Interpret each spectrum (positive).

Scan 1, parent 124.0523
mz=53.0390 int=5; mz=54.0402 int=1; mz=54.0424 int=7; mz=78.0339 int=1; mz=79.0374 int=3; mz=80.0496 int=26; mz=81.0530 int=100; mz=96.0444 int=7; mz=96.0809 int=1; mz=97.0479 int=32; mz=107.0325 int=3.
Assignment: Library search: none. No formula scored well. Small ions: 96.0444 C5H6NO+, 80.0496 C5H6N+. The spectrum may be mixed. Retention time: 77 s. Energy setting: 53.

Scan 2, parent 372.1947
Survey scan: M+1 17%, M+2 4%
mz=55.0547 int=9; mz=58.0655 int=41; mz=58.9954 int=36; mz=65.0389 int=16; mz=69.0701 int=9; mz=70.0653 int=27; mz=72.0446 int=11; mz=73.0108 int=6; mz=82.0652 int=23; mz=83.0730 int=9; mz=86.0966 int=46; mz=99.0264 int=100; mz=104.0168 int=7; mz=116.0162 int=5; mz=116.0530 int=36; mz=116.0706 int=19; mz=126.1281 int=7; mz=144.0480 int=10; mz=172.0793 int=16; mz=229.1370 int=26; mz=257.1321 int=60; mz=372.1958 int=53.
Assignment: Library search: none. Formula candidates: C17H30N3O4S+ (100% of fragment height). If right, neutral C17H29N3O4S, [M+H]+. Under C17H30N3O4S+: main product ions: 257.1321 C12H21N2O2S+, 229.1370 C11H21N2OS+, 172.0793 C8H14NOS+, 144.0480 C6H10NOS+, 126.1281 C8H16N+, 116.0706 C5H10NO2+, 116.0530 C5H10NS+, 116.0162 C4H6NOS+, 104.0168 C3H6NOS+, 99.0264 C5H7S+, 86.0966 C5H12N+, 82.0652 C5H8N+, 73.0108 C3H5S+, 72.0446 C3H6NO+, 70.0653 C4H8N+, 69.0701 C5H9+, 65.0389 C5H5+, 58.9954 C2H3S+, 58.0655 C3H8N+, 55.0547 C4H7+. Retention time: 80 s. Energy setting: 53.

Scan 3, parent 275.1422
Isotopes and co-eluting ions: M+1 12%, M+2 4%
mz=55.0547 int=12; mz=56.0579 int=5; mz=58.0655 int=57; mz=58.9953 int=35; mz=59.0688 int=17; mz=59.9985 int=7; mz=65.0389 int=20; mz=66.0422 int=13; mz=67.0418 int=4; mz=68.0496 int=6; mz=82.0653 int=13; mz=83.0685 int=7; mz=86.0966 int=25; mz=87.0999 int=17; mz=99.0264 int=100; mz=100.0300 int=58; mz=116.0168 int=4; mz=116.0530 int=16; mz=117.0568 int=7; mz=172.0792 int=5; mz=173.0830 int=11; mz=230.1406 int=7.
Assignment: Ion C12H23N2O3S+, likely [M+H]+ of C12H22N2O3S; structure open. Likely class: Carboxylic acids and derivatives. Retention time: 79 s. Energy setting: 53.
Assigned peaks: 55.0547 C4H7+ | 58.0655 C3H8N+ | 58.9953 C2H3S+ | 65.0389 C5H5+ | 68.0496 C4H6N+ | 82.0653 C5H8N+ (C7H15NO3S lost) | 86.0966 C5H12N+ (C7H11NO3S lost) | 99.0264 C5H7S+ (C7H16N2O3 lost) | 116.0530 C5H10NS+ (C7H13NO3 lost) | 172.0792 C8H14NOS+ (C4H9NO2 lost)
Structure candidates for C12H22N2O3S [M+H]+, most likely first: CCC(C)C(NC(=O)C1CSC(C)(C)N1)C(=O)O (in silico): 0.12 | CC(C)CC(NC(=O)C1CSC(C)(C)N1)C(=O)O (in silico): 0.06 | other: 0.82

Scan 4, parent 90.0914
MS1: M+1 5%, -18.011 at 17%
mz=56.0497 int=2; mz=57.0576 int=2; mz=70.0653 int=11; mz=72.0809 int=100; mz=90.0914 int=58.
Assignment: [M+H]+ of C4H11NO, probably Dimethylethanolamine, CN(C)CCO. Likely class: Organonitrogen compounds. Retention time: 70 s. Energy setting: 53.
Assigned peaks: 72.0809 C4H10N+ (H2O lost) | 90.0914 precursor
Structure candidates for C4H11NO [M+H]+, most likely first: Dimethylethanolamine, CN(C)CCO: 0.77 | other: 0.23

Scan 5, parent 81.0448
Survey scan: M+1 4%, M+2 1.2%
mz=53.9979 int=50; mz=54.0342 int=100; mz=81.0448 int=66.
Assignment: Ion C4H5N2+, likely [M+H]+ of C4H4N2; structure open. Retention time: 69 s. Energy setting: 53.
Assigned peaks: 54.0342 C3H4N+ (HCN lost) | 81.0448 precursor
Structure candidates for C4H4N2 [M+H]+, most likely first: Pyrimidine, c1cncnc1: 0.29 | Pyridazine, c1ccnnc1: 0.07 | Pyrazine, c1cnccn1: 0.07 | other: 0.57

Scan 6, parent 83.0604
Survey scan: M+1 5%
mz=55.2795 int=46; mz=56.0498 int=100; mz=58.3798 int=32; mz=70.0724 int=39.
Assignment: Composition C4H7N2+; not identified further. A better scan would help confirm this. Much of the strong signal is not assigned to this ion. Retention time: 73 s. Energy setting: 53.

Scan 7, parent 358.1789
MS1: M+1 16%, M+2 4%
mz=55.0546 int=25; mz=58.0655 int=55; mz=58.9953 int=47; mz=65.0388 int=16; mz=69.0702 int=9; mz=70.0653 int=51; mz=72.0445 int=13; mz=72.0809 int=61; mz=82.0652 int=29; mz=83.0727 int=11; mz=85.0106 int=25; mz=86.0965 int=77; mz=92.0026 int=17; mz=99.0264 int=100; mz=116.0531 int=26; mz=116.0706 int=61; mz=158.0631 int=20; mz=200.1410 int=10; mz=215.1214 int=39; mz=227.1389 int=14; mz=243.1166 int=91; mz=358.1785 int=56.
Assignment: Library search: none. Formula candidates: C16H28N3O4S+ (97% of fragment height). Small ions: 116.0706 C5H10NO2+, 86.0965 C5H12N+, 82.0652 C5H8N+, 72.0809 C4H10N+, 72.0445 C3H6NO+, 70.0653 C4H8N+, 69.0702 C5H9+, 65.0388 C5H5+, 58.0655 C3H8N+, 55.0546 C4H7+. Retention time: 83 s. Energy setting: 53.

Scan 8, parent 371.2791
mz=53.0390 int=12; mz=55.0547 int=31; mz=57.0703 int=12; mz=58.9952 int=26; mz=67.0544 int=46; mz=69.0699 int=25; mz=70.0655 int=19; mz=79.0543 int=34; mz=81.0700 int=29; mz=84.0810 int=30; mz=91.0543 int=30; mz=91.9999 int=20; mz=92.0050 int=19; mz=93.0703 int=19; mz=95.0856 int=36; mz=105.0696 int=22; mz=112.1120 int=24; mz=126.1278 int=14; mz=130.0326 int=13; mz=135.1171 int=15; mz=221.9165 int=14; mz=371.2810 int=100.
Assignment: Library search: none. No formula scored well. Small ions: 135.1171 C10H15+, 126.1278 C8H16N+, 112.1120 C7H14N+, 105.0696 C8H9+, 95.0856 C7H11+, 93.0703 C7H9+, 91.0543 C7H7+, 84.0810 C5H10N+, 81.0700 C6H9+, 79.0543 C6H7+, 70.0655 C4H8N+, 69.0699 C5H9+, 67.0544 C5H7+, 57.0703 C4H9+, 55.0547 C4H7+, 53.0390 C4H5+. The spectrum may be mixed. Retention time: 62 s. Energy setting: 53.

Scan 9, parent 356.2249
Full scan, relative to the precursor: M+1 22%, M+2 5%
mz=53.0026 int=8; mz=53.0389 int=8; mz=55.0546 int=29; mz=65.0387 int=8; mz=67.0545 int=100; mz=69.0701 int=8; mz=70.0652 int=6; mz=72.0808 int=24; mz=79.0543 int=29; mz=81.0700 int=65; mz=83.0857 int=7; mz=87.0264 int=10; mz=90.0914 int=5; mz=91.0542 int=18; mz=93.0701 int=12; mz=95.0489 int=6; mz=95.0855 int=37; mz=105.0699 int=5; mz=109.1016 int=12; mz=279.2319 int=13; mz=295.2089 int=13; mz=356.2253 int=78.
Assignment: Tentative composition C19H34NO3S+. Retention time: 73 s. Energy setting: 53.
Assigned peaks: 53.0026 C3HO+ | 53.0389 C4H5+ | 55.0546 C4H7+ | 65.0387 C5H5+ | 67.0545 C5H7+ | 69.0701 C5H9+ | 70.0652 C4H8N+ | 72.0808 C4H10N+ | 79.0543 C6H7+ | 81.0700 C6H9+ | 83.0857 C6H11+ | 87.0264 C4H7S+ | 90.0914 C4H12NO+ | 91.0542 C7H7+ | 93.0701 C7H9+ | 95.0489 C6H7O+ | 95.0855 C7H11+ | 105.0699 C8H9+ | 109.1016 C8H13+ | 279.2319 C18H31O2+ (CH3NOS lost) | 295.2089 C18H31OS+ (CH3NO2 lost) | 356.2253 precursor

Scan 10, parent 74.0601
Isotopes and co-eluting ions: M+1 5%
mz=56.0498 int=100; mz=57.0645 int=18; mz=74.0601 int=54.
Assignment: Ion C3H8NO+, likely [M+H]+ of C3H7NO; structure open. Retention time: 63 s. Energy setting: 53.
Assigned peaks: 56.0498 C3H6N+ (H2O lost) | 74.0601 precursor

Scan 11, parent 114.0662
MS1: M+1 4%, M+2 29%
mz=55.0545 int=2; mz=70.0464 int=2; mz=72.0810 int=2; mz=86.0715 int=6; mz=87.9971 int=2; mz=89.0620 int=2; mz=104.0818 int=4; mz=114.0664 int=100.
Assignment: Tentatively Creatinine, CN1CC(=O)NC1=N or a related isomer (C4H7N3O, [M+H]+). Retention time: 70 s. Energy setting: 53.

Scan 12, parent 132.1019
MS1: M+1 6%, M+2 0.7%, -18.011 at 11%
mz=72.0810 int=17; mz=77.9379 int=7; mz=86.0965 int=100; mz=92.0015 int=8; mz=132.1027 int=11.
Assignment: Ion C6H14NO2+, likely [M+H]+ of C6H13NO2; structure open. Likely class: Carboxylic acids and derivatives. Retention time: 70 s. Energy setting: 53.
Assigned peaks: 72.0810 C4H10N+ (C2H4O2 lost) | 86.0965 C5H12N+ (CH2O2 lost) | 132.1027 precursor
Structure candidates for C6H13NO2 [M+H]+, most likely first: Leucine, CC(C)CC(N)C(=O)O: 0.11 | Isoleucine, CCC(C)C(N)C(=O)O: 0.05 | other: 0.84

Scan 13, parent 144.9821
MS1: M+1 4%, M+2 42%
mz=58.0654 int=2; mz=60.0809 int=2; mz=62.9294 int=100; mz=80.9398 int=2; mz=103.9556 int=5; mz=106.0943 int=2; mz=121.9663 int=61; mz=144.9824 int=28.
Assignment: Reads as inorganic or metal-containing ion. Retention time: 73 s. Energy setting: 53.

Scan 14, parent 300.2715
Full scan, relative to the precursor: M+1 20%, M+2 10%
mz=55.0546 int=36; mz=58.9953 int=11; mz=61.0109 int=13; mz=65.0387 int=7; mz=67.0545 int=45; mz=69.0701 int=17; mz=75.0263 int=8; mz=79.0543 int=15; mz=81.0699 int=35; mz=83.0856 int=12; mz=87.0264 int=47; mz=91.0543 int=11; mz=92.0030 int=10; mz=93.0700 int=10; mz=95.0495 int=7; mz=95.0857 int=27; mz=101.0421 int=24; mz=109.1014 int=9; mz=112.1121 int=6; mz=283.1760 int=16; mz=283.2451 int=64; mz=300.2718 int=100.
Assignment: Ion C18H38NS+, likely [M+H]+ of C18H37NS; structure open. Retention time: 73 s. Energy setting: 53.
Assigned peaks: 55.0546 C4H7+ | 58.9953 C2H3S+ | 61.0109 C2H5S+ | 65.0387 C5H5+ | 67.0545 C5H7+ | 69.0701 C5H9+ | 75.0263 C3H7S+ | 79.0543 C6H7+ | 81.0699 C6H9+ | 83.0856 C6H11+ | 87.0264 C4H7S+ | 93.0700 C7H9+ | 95.0857 C7H11+ | 101.0421 C5H9S+ (C13H29N lost) | 109.1014 C8H13+ (C10H25NS lost) | 112.1121 C7H14N+ (C11H24S lost) | 283.2451 C18H35S+ (NH3 lost) | 300.2718 precursor

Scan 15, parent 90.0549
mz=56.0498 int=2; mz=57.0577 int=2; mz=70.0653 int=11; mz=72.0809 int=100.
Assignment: Composition C3H8NO2+; not identified further. Much of the strong signal is not assigned to this ion. The spectrum may be mixed. Retention time: 76 s. Energy setting: 53.

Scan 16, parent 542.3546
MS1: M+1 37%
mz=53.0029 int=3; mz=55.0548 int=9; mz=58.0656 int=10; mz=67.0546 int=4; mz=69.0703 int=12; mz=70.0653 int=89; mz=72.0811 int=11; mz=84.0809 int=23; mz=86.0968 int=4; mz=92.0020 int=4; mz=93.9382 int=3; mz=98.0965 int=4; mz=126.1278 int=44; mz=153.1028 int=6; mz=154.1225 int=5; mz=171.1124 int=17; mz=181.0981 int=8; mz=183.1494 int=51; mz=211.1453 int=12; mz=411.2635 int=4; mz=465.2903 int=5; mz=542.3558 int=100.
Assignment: Ion C26H48N5O7+, likely [M+H]+ of C26H47N5O7; structure open. Retention time: 66 s. Energy setting: 53.
Assigned peaks: 55.0548 C4H7+ | 58.0656 C3H8N+ | 67.0546 C5H7+ | 69.0703 C5H9+ | 70.0653 C4H8N+ | 72.0811 C4H10N+ | 84.0809 C5H10N+ | 86.0968 C5H12N+ | 98.0965 C6H12N+ | 126.1278 C8H16N+ | 153.1028 C8H13N2O+ | 154.1225 C9H16NO+ | 171.1124 C8H15N2O2+ | 181.0981 C9H13N2O2+ | 183.1494 C10H19N2O+ | 211.1453 C11H19N2O2+ | 542.3558 precursor

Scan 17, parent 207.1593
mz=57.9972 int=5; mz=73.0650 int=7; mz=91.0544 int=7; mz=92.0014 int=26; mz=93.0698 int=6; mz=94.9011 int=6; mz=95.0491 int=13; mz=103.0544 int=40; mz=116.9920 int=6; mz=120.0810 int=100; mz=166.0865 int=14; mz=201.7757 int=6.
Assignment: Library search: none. No formula scored well. Small ions: 120.0810 C8H10N+, 73.0650 C4H9O+. The spectrum may be mixed. Retention time: 62 s. Energy setting: 53.

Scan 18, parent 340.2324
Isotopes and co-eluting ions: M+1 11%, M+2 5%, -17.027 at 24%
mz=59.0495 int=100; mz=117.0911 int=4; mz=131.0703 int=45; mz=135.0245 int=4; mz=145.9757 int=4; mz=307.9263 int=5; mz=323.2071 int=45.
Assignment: Ion C15H34NO7+, likely [M+NH4]+ of C15H30O7; structure open. Likely class: Organooxygen compounds. A better scan would help confirm this. Retention time: 77 s. Energy setting: 53.
Assigned peaks: 59.0495 C3H7O+ | 117.0911 C6H13O2+ | 131.0703 C6H11O3+ | 323.2071 C15H31O7+ (NH3 lost)
Structure candidates for C15H30O7 [M+NH4]+, most likely first: CC(O)COC(C)COC(C)COC(C)COC(C)C(=O)O (in silico): 0.15 | other: 0.85

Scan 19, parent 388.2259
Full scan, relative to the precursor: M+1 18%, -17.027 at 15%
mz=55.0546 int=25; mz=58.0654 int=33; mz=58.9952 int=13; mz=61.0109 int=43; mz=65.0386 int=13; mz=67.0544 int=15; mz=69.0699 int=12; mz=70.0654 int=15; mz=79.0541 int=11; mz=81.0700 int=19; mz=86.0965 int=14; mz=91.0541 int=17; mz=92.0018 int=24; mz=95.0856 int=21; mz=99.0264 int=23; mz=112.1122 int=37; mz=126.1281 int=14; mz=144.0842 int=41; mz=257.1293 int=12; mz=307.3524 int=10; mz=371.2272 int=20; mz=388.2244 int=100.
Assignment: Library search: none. Formula candidates: C18H34N3O4S+ (86% of fragment height). Small ions: 126.1281 C8H16N+, 112.1122 C7H14N+, 95.0856 C7H11+, 91.0541 C7H7+, 86.0965 C5H12N+, 81.0700 C6H9+, 79.0541 C6H7+, 70.0654 C4H8N+, 69.0699 C5H9+, 67.0544 C5H7+, 65.0386 C5H5+, 58.0654 C3H8N+, 55.0546 C4H7+. Retention time: 79 s. Energy setting: 53.

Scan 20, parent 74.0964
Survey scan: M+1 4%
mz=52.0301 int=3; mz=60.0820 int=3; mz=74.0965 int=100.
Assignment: Composition C4H12N+; not identified further. A better scan would help confirm this. Retention time: 76 s. Energy setting: 53.

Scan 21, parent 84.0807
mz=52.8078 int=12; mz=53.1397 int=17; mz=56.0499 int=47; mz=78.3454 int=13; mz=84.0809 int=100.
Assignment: Ion C5H10N+, likely [M+H]+ of C5H9N; structure open. A better scan would help confirm this. The spectrum may be mixed. Retention time: 83 s. Energy setting: 53.
Assigned peaks: 56.0499 C3H6N+ (C2H4 lost) | 84.0809 precursor

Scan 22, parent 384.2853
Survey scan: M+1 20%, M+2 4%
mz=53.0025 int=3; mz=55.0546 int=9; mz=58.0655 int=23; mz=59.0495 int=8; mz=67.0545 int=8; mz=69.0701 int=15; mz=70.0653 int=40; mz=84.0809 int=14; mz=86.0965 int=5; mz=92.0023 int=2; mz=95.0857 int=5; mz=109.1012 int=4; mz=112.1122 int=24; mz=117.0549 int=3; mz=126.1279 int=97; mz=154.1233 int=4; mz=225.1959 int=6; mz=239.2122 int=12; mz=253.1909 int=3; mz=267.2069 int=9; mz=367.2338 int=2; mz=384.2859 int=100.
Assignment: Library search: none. Formula candidates: C20H38N3O4+ (98% of fragment height). If right, neutral C20H37N3O4, [M+H]+. Under C20H38N3O4+: main product ions: 267.2069 C15H27N2O2+, 239.2122 C14H27N2O+, 225.1959 C13H25N2O+, 154.1233 C9H16NO+, 126.1279 C8H16N+, 112.1122 C7H14N+, 109.1012 C8H13+, 95.0857 C7H11+, 86.0965 C5H12N+, 84.0809 C5H10N+, 70.0653 C4H8N+, 69.0701 C5H9+, 67.0545 C5H7+, 59.0495 C3H7O+, 58.0655 C3H8N+, 55.0546 C4H7+. Retention time: 80 s. Energy setting: 53.

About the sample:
Organism: Mus musculus
Mass spectrometer: Thermo Q Exactive Orbitrap
Study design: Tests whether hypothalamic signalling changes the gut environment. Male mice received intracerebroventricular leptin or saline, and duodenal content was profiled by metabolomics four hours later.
Sample metadata: treatment: vehicle (saline); time: 4 h after injection; material: duodenum intestinal content; chromatography: HILIC; Merck SeQuant ZIC-HILIC (150 x 2.1 mm, 5 µm); treatment group: Vehicle
Dataset: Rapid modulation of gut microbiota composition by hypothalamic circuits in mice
